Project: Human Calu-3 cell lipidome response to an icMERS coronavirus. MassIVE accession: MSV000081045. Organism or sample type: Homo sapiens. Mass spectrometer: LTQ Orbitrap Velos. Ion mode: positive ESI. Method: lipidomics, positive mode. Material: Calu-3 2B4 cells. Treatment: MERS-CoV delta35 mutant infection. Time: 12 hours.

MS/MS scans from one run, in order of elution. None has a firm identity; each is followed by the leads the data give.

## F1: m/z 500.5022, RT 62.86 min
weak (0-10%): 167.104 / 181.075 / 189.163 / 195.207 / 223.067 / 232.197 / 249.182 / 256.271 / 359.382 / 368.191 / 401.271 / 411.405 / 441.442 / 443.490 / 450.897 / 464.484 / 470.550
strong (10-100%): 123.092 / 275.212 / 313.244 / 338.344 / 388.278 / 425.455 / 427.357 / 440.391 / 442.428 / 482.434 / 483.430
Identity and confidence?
Tentative composition C31H66NO3+. A better scan would help confirm this. Some main peaks are unassigned, so the spectrum may be mixed.

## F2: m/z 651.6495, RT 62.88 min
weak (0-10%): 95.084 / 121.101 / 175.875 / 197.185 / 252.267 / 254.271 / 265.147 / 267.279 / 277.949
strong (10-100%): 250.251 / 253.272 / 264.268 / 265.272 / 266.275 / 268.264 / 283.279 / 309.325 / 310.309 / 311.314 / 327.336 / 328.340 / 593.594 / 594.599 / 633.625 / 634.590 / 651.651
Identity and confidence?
Likely inorganic or metal-containing ion. A better scan would help confirm this.

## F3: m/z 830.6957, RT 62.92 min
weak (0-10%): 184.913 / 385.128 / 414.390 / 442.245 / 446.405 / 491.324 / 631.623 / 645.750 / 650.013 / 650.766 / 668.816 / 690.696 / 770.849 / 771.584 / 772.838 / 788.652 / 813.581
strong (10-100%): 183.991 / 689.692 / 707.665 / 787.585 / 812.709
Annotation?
Composition C48H97NO7P+; not identified further. A better scan would help confirm this. Some main peaks are unassigned, so the spectrum may be mixed.

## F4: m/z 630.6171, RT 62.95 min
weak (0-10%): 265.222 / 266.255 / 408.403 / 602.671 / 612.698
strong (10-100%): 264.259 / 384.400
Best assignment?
Composition C42H80NO2+; not identified further. A better scan would help confirm this. Some main peaks are unassigned, so the spectrum may be mixed.

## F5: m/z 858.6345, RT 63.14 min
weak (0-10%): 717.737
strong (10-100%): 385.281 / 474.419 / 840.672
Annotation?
Composition C51H89NO7P+; not identified further. Class: Glycerophospholipids. A better scan would help confirm this.

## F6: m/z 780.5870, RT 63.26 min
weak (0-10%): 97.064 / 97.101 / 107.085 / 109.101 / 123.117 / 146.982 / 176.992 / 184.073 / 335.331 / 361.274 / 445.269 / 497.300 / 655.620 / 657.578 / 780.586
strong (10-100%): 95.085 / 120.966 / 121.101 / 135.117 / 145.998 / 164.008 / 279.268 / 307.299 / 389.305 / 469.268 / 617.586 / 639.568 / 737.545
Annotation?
Precursor loses C2H8NO4P to 639.568. Low-mass fragments fit 135.117 C10H15+, 123.117 C9H15+, 121.101 C9H13+, 109.101 C8H13+, 107.085 C8H11+, 97.101 C7H13+, 97.064 C6H9O+, 95.085 C7H11+.

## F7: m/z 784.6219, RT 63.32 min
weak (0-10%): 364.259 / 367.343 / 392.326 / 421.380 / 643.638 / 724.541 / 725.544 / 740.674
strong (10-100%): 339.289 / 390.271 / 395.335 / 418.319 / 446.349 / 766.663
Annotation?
Composition C45H87NO7P+; not identified further. A better scan would help confirm this.

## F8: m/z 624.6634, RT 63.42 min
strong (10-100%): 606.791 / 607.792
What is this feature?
Tentative composition C41H86NO2+. A better scan would help confirm this.

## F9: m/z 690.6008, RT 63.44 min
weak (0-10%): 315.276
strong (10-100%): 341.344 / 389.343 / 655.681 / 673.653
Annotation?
Likely inorganic or metal-containing ion.

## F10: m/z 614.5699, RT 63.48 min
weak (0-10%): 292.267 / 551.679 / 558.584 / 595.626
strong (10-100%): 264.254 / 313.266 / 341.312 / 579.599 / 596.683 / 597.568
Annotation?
Tentative composition C37H76NO5+. Some main peaks are unassigned, so the spectrum may be mixed.

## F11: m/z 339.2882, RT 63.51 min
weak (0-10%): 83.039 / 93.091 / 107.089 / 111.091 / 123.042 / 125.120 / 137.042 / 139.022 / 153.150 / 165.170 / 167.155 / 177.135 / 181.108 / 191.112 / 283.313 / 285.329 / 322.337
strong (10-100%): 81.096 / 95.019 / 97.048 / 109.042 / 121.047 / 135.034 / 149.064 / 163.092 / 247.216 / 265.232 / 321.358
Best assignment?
Composition C21H39O3+; not identified further. A better scan would help confirm this.

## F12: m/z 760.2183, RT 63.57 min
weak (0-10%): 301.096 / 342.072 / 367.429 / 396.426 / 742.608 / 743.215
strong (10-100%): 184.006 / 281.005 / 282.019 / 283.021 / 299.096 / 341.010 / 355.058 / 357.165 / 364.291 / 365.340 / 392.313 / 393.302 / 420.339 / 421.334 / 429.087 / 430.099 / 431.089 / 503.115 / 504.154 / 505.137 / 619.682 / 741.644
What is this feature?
Likely siloxane background ion. A better scan would help confirm this.

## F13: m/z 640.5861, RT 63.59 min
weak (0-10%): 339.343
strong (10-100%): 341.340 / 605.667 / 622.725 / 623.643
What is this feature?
Tentative composition C39H78NO5+. A better scan would help confirm this. Some main peaks are unassigned, so the spectrum may be mixed.

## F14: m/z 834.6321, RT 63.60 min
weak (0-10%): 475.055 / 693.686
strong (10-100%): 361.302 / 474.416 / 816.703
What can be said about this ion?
Composition C49H89NO7P+; not identified further. A better scan would help confirm this.

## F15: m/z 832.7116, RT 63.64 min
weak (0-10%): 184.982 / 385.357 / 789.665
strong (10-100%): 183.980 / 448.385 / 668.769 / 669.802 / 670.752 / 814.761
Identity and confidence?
Tentative composition C48H96NO9+. What was isolated is the M+2 isotope of that ion.

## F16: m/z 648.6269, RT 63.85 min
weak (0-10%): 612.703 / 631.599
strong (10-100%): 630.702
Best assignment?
Composition C42H82NO3+; not identified further. A better scan would help confirm this. Some main peaks are unassigned, so the spectrum may be mixed.

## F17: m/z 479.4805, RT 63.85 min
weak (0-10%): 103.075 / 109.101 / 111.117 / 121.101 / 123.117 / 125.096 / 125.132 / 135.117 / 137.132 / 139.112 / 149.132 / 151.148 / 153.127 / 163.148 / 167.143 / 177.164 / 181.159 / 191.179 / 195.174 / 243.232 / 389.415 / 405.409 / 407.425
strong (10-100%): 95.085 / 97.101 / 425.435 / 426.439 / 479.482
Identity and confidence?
Tentative composition C32H63O2+.
Assigned peaks: 479.482 precursor; 425.435 C28H57O2+ loss of C4H6; 407.425 C28H55O+ loss of C4H8O; 405.409 C28H53O+ loss of C4H10O; 181.159 C12H21O+; 177.164 C13H21+; 167.143 C11H19O+; 163.148 C12H19+; 153.127 C10H17O+; 149.132 C11H17+; 139.112 C9H15O+; 137.132 C10H17+; 135.117 C10H15+; 125.132 C9H17+; 125.096 C8H13O+; 123.117 C9H15+; 121.101 C9H13+; 111.117 C8H15+; 109.101 C8H13+; 103.075 C5H11O2+; 97.101 C7H13+; 95.085 C7H11+

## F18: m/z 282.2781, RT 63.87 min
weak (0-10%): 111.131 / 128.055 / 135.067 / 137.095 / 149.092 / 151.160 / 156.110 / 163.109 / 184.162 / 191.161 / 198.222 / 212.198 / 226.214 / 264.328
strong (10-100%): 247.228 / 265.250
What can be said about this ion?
Tentative composition C18H36NO+.

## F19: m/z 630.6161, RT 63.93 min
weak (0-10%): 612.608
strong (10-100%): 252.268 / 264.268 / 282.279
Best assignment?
Tentatively the lipid Cer 42:2;O2 (C42H81NO3, [M+H-H2O]+).
Assigned peaks: 282.279 C18H36NO+; 264.268 C18H34N+; 252.268 C17H34N+
